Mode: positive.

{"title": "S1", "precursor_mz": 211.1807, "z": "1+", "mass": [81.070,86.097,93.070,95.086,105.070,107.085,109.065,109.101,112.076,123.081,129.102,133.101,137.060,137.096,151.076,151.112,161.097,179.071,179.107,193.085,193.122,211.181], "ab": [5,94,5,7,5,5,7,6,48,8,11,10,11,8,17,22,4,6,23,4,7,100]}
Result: Tentatively N-cyclohexylpiperidine-1-carboxamide, O=C(NC1CCCCC1)N1CCCCC1 or a related isomer (C12H22N2O, [M+H]+). Elutes at 7.7 min.
Chance of each structure for C12H22N2O [M+H]+: N-cyclohexylpiperidine-1-carboxamide, O=C(NC1CCCCC1)N1CCCCC1, p=0.27; other, p=0.73
Peaks: 81.070 C6H9+ (C6H14N2O lost); 86.097 C5H12N+ (C7H11NO lost); 93.070 C7H9+ (C5H14N2O lost); 95.086 C7H11+ (C5H12N2O lost); 105.070 C8H9+ (C4H14N2O lost); 107.085 C8H11+ (C4H12N2O lost); 109.065 C7H9O+ (C5H14N2 lost); 109.101 C8H13+ (C4H10N2O lost); 112.076 C6H10NO+ (C6H13N lost); 123.081 C8H11O+ (C4H12N2 lost); 129.102 C6H13N2O+ (C6H10 lost); 133.101 C10H13+ (C2H10N2O lost); 137.096 C9H13O+ (C3H10N2 lost); 151.112 C10H15O+ (C2H8N2 lost); 211.181 C12H23N2O+ precursor

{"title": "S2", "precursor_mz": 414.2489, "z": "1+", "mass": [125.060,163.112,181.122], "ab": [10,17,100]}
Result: C21H36NO7+; most likely C21H32O7 as [M+NH4]+. No structure assigned. Elutes at 7.7 min.
Peaks: 125.060 C7H9O2+; 163.112 C11H15O+; 181.122 C11H17O2+

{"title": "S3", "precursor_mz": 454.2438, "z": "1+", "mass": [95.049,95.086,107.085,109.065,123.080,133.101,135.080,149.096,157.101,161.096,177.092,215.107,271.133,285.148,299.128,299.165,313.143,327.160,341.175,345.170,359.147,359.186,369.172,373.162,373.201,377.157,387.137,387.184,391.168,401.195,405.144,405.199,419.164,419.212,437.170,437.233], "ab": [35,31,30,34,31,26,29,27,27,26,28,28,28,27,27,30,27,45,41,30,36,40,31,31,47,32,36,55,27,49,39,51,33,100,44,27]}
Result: C23H36NO8+; most likely C23H32O8 as [M+NH4]+. No structure assigned. Elutes at 7.7 min.

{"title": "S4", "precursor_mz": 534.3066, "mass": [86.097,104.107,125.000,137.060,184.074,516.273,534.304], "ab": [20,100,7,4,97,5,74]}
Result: Fragments with one fitting formula: 104.107 C5H14NO+, 86.097 C5H12N+. Often a marker: 104.107 (choline); isomers are possible. Candidate ion formulas, none certain: C29H44NO8+ (score 0.84, explains 94%). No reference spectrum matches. Elutes at 7.8 min.

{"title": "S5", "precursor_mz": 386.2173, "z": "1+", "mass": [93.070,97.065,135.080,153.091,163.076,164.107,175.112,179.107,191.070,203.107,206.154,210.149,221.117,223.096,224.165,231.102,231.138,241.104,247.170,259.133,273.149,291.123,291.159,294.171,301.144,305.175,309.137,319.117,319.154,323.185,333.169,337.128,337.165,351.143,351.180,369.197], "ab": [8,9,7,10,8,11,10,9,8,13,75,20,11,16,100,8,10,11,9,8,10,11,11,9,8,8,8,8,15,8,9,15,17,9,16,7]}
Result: C19H32NO7+; most likely C19H31NO7 as [M+H]+. No structure assigned. Elutes at 7.8 min.
Peaks: 93.070 C7H9+; 97.065 C6H9O+; 135.080 C9H11O+; 153.091 C9H13O2+; 163.076 C10H11O2+; 164.107 C10H14NO+; 175.112 C12H15O+; 179.107 C11H15O2+; 191.070 C11H11O3+ (C8H21NO4 lost); 203.107 C13H15O2+ (C6H17NO5 lost); 206.154 C13H20NO+ (C6H12O6 lost); 210.149 C12H20NO2+ (C7H12O5 lost); 221.117 C13H17O3+ (C6H15NO4 lost); 223.096 C12H15O4+ (C7H17NO3 lost); 224.165 C13H22NO2+ (C6H10O5 lost); 247.170 C16H23O2+ (C3H9NO5 lost); 259.133 C16H19O3+ (C3H13NO4 lost); 273.149 C17H21O3+ (C2H11NO4 lost); 291.123 C16H19O5+ (C3H13NO2 lost); 291.159 C17H23O4+ (C2H9NO3 lost); 294.171 C16H24NO4+ (C3H8O3 lost); 301.144 C18H21O4+ (CH11NO3 lost); 305.175 C18H25O4+ (CH7NO3 lost); 319.154 C18H23O5+ (CH9NO2 lost); 323.185 C18H27O5+ (CH5NO2 lost); 333.169 C19H25O5+ (2 H2O + NH3 lost); 337.165 C18H25O6+ (CH7NO lost); 351.180 C19H27O6+ (H2O + NH3 lost)

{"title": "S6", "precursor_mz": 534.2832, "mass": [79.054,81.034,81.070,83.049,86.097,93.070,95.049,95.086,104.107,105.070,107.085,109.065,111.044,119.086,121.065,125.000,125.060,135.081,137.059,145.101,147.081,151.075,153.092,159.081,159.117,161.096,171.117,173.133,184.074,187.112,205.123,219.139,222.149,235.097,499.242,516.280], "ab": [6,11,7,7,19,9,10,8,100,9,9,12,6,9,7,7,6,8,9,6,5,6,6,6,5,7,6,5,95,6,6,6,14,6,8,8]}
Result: Candidate ion formulas, none certain: C25H45NO9P+ (score 0.59, explains 92%). Top candidate: [M+H]+ of C25H44NO9P. Under C25H45NO9P+: assigned ions: 235.097 C13H15O4+, 222.149 C13H20NO2+, 219.139 C14H19O2+, 205.123 C13H17O2+, 187.112 C13H15O+, 184.074 C5H15NO4P+, 173.133 C13H17+, 171.117 C13H15+, 161.096 C11H13O+, 159.117 C12H15+, 159.081 C11H11O+, 153.092 C9H13O2+, 151.075 C9H11O2+, 147.081 C10H11O+, 145.101 C11H13+, 137.059 C8H9O2+, 135.081 C9H11O+, 125.060 C7H9O2+, 125.000 C2H6O4P+, 121.065 C8H9O+, 119.086 C9H11+, 111.044 C6H7O2+, 109.065 C7H9O+, 107.085 C8H11+, 105.070 C8H9+, 104.107 C5H14NO+, 95.086 C7H11+, 95.049 C6H7O+, 93.070 C7H9+, 86.097 C5H12N+, 83.049 C5H7O+, 81.070 C6H9+, 81.034 C5H5O+, 79.054 C6H7+. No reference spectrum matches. Elutes at 7.8 min.

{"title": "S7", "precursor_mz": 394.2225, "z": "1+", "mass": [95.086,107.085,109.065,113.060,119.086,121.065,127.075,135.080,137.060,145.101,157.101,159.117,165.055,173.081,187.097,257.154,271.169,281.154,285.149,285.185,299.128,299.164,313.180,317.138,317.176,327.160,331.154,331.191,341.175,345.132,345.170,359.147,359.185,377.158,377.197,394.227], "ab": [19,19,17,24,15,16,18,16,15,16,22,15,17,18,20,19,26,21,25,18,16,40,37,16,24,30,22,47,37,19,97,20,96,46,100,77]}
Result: Neutral losses: NH3 to 377.197, H2O + NH3 to 359.185. Candidate ion formulas, none certain: C21H32NO6+ (score 0.89, explains 87%). Top candidate: [M+NH4]+ of C21H28O6. Under C21H32NO6+: assigned ions: 377.197 C21H29O6+, 359.185 C21H27O5+, 345.170 C20H25O5+, 341.175 C21H25O4+, 331.191 C20H27O4+, 331.154 C19H23O5+, 327.160 C20H23O4+, 317.176 C19H25O4+, 317.138 C18H21O5+, 313.180 C20H25O3+, 299.164 C19H23O3+, 299.128 C18H19O4+, 285.185 C19H25O2+, 285.149 C18H21O3+, 281.154 C19H21O2+, 271.169 C18H23O2+, 257.154 C17H21O2+, 187.097 C9H15O4+, 173.081 C8H13O4+, 165.055 C9H9O3+, 159.117 C12H15+, 157.101 C12H13+, 145.101 C11H13+, 137.060 C8H9O2+, 135.080 C9H11O+, 127.075 C7H11O2+, 121.065 C8H9O+, 119.086 C9H11+, 113.060 C6H9O2+, 109.065 C7H9O+, 107.085 C8H11+, 95.086 C7H11+. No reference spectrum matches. Elutes at 7.9 min.

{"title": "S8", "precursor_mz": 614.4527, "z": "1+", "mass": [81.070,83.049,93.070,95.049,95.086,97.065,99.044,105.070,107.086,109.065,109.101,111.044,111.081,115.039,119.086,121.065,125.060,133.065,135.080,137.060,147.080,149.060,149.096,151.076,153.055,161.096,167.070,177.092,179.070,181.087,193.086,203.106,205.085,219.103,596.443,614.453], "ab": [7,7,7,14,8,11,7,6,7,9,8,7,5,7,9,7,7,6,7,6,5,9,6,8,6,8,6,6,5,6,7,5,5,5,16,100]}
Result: Ion formula probably C36H60N3O5+. Elutes at 7.9 min.
Peaks: 81.070 C6H9+; 83.049 C5H7O+; 93.070 C7H9+; 95.049 C6H7O+; 95.086 C7H11+; 97.065 C6H9O+; 99.044 C5H7O2+; 105.070 C8H9+; 107.086 C8H11+; 109.065 C7H9O+; 109.101 C8H13+; 111.044 C6H7O2+; 111.081 C7H11O+; 115.039 C5H7O3+; 119.086 C9H11+; 121.065 C8H9O+; 125.060 C7H9O2+; 133.065 C9H9O+; 135.080 C9H11O+; 137.060 C8H9O2+; 147.080 C10H11O+; 149.060 C9H9O2+; 149.096 C10H13O+; 151.076 C9H11O2+; 153.055 C8H9O3+; 161.096 C11H13O+; 167.070 C9H11O3+; 177.092 C11H13O2+; 179.070 C10H11O3+; 181.087 C10H13O3+; 193.086 C11H13O3+; 203.106 C13H15O2+; 205.085 C12H13O3+; 219.103 C13H15O3+; 596.443 C36H58N3O4+ (H2O lost); 614.453 C36H60N3O5+ precursor

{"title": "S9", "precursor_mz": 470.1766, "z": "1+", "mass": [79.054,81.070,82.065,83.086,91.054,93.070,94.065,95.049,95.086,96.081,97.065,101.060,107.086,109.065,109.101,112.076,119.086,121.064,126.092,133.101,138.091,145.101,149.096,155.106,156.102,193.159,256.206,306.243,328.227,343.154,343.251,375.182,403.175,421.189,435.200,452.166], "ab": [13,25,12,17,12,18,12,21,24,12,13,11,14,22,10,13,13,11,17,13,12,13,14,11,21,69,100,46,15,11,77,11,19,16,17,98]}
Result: Neutral losses: H2O to 452.166. Fragments with one fitting formula: 156.102 C8H14NO2+, 149.096 C10H13O+, 145.101 C11H13+, 138.091 C8H12NO+, 133.101 C10H13+, 126.092 C7H12NO+, 121.064 C8H9O+, 119.086 C9H11+, 112.076 C6H10NO+, 109.101 C8H13+, 109.065 C7H9O+, 107.086 C8H11+, 101.060 C5H9O2+, 97.065 C6H9O+, 96.081 C6H10N+, 95.086 C7H11+, 95.049 C6H7O+, 94.065 C6H8N+, 93.070 C7H9+, 91.054 C7H7+, 83.086 C6H11+, 82.065 C5H8N+, 81.070 C6H9+, 79.054 C6H7+. Candidate ion formulas, none certain: C23H33ClNO5S+ (score 0.21, explains 88%). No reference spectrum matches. Elutes at 7.9 min.

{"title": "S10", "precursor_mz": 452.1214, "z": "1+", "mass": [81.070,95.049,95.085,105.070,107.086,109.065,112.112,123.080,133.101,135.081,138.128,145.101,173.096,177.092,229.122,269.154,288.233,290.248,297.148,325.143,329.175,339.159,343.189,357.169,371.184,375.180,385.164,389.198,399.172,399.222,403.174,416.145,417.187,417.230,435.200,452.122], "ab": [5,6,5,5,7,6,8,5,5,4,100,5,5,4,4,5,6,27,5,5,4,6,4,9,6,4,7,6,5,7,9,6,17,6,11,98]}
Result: Fragments with one fitting formula: 173.096 C12H13O+, 145.101 C11H13+, 138.128 C9H16N+, 123.080 C8H11O+, 112.112 C7H14N+, 109.065 C7H9O+, 107.086 C8H11+, 95.085 C7H11+, 95.049 C6H7O+. No formula scored well. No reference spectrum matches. Elutes at 7.9 min.

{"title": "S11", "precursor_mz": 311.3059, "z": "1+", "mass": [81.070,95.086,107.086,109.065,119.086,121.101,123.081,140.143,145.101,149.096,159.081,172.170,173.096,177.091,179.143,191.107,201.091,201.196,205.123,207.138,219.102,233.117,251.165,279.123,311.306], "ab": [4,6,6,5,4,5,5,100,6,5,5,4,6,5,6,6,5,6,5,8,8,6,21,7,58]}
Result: C19H39N2O+; most likely C19H38N2O as [M+H]+. No structure assigned. Elutes at 8.0 min.
Peaks: 81.070 C6H9+; 95.086 C7H11+; 107.086 C8H11+; 109.065 C7H9O+; 119.086 C9H11+ (C10H28N2O lost); 121.101 C9H13+ (C10H26N2O lost); 123.081 C8H11O+ (C11H28N2 lost); 140.143 C9H18N+ (C10H21NO lost); 145.101 C11H13+ (C8H26N2O lost); 149.096 C10H13O+ (C9H26N2 lost); 172.170 C10H22NO+ (C9H17N lost); 201.196 C11H25N2O+ (C8H14 lost); 311.306 C19H39N2O+ precursor

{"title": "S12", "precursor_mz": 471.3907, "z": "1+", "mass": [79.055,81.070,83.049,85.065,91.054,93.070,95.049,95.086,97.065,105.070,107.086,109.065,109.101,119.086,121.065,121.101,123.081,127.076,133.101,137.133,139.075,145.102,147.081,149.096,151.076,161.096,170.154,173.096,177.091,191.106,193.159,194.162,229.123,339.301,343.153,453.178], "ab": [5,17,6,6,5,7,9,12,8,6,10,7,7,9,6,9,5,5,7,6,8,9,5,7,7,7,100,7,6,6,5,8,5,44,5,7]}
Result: Ion formula probably C25H51N4O4+. Elutes at 8.0 min.
Peaks: 79.055 C6H7+; 81.070 C6H9+; 83.049 C5H7O+; 85.065 C5H9O+; 91.054 C7H7+; 93.070 C7H9+; 95.049 C6H7O+; 95.086 C7H11+; 97.065 C6H9O+; 105.070 C8H9+; 107.086 C8H11+; 109.065 C7H9O+; 109.101 C8H13+; 119.086 C9H11+; 121.065 C8H9O+; 121.101 C9H13+; 123.081 C8H11O+; 127.076 C7H11O2+; 133.101 C10H13+; 137.133 C10H17+; 139.075 C8H11O2+; 145.102 C11H13+; 147.081 C10H11O+; 149.096 C10H13O+; 151.076 C9H11O2+; 161.096 C11H13O+; 170.154 C10H20NO+; 173.096 C12H13O+; 177.091 C11H13O2+; 191.106 C12H15O2+; 193.159 C13H21O+; 229.123 C15H17O2+; 339.301 C20H39N2O2+ (C5H12N2O2 lost)

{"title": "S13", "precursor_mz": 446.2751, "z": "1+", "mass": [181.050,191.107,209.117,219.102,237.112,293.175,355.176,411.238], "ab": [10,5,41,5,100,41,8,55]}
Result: C22H40NO8+; most likely C22H36O8 as [M+NH4]+. No structure assigned. Elutes at 8.1 min.
Peaks: 181.050 C9H9O4+; 191.107 C12H15O2+; 209.117 C12H17O3+; 219.102 C13H15O3+; 237.112 C13H17O4+; 411.238 C22H35O7+ (H2O + NH3 lost)

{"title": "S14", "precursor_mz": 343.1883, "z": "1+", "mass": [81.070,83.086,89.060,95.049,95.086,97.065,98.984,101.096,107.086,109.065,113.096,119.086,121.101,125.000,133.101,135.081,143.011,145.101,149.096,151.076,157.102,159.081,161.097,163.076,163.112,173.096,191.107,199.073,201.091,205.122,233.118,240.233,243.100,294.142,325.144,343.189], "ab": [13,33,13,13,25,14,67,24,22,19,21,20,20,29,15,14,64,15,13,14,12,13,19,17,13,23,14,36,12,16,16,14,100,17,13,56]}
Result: C14H32O7P+; most likely C14H31O7P as [M+H]+. No structure assigned. Elutes at 8.1 min.
Chance of each structure for C14H31O7P [M+H]+: bis(2-butoxyethyl) 2-hydroxyethyl phosphate, CCCCOCCOP(=O)(OCCO)OCCOCCCC, p=0.18; other, p=0.82
Peaks: 81.070 C6H9+; 83.086 C6H11+; 89.060 C4H9O2+; 95.049 C6H7O+; 95.086 C7H11+; 97.065 C6H9O+; 98.984 H4O4P+; 101.096 C6H13O+; 107.086 C8H11+; 109.065 C7H9O+; 113.096 C7H13O+; 119.086 C9H11+; 121.101 C9H13+; 125.000 C2H6O4P+; 133.101 C10H13+; 135.081 C9H11O+; 143.011 C2H8O5P+; 145.101 C11H13+ (C3H19O7P lost); 149.096 C10H13O+ (C4H19O6P lost); 151.076 C9H11O2+ (C5H21O5P lost); 157.102 C12H13+ (C2H19O7P lost); 159.081 C11H11O+ (C3H21O6P lost); 161.097 C11H13O+ (C3H19O6P lost); 163.076 C10H11O2+ (C4H21O5P lost); 163.112 C11H15O+ (C3H17O6P lost); 173.096 C12H13O+ (C2H19O6P lost); 191.107 C12H15O2+ (C2H17O5P lost); 199.073 C6H16O5P+ (C8H16O2 lost); 205.122 C13H17O2+ (CH15O5P lost); 243.100 C8H20O6P+ (C6H12O lost); 343.189 C14H32O7P+ precursor

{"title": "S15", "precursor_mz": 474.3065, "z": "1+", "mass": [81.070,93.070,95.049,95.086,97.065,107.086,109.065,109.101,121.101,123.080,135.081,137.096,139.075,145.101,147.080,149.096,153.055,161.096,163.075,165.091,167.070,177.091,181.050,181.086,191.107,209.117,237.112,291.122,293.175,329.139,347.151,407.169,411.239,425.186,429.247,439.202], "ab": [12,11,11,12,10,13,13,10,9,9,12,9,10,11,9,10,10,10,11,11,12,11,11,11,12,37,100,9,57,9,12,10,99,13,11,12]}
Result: Ion formula probably C24H44NO8+. This spectrum alone may not be enough to confirm it. Elutes at 8.1 min.
Peaks: 81.070 C6H9+; 93.070 C7H9+; 95.049 C6H7O+; 95.086 C7H11+; 97.065 C6H9O+; 107.086 C8H11+; 109.065 C7H9O+; 109.101 C8H13+; 121.101 C9H13+; 123.080 C8H11O+; 135.081 C9H11O+; 137.096 C9H13O+; 139.075 C8H11O2+; 145.101 C11H13+; 147.080 C10H11O+; 149.096 C10H13O+; 153.055 C8H9O3+; 161.096 C11H13O+; 163.075 C10H11O2+; 165.091 C10H13O2+; 167.070 C9H11O3+; 177.091 C11H13O2+; 181.050 C9H9O4+; 181.086 C10H13O3+; 191.107 C12H15O2+; 209.117 C12H17O3+; 237.112 C13H17O4+; 411.239 C22H35O7+ (C2H9NO lost); 429.247 C22H37O8+ (C2H7N lost)

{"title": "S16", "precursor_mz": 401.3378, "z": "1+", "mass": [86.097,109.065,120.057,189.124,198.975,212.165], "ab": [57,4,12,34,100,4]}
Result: Ion formula probably C22H45N2O4+. This spectrum alone may not be enough to confirm it. Elutes at 8.2 min.
Chance of each structure for C22H44N2O4 [M+H]+: CCCCCCCCCCCCCCCC(=O)NCCN(CCO)CC(=O)O, p=0.29; other, p=0.71
Peaks: 86.097 C5H12N+; 109.065 C7H9O+; 120.057 C8H8O+•; 189.124 C8H17N2O3+; 212.165 C12H22NO2+ (C10H23NO2 lost)

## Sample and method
Source given for the study: Ocean Environmental Samples
Acquired on: Q Exactive
Study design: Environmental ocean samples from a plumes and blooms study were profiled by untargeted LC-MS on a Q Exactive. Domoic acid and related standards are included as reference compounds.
Method: Q Exactive LC-MS
Study: 220420 PlumesBlooms EnvMetabOrbi
Accession: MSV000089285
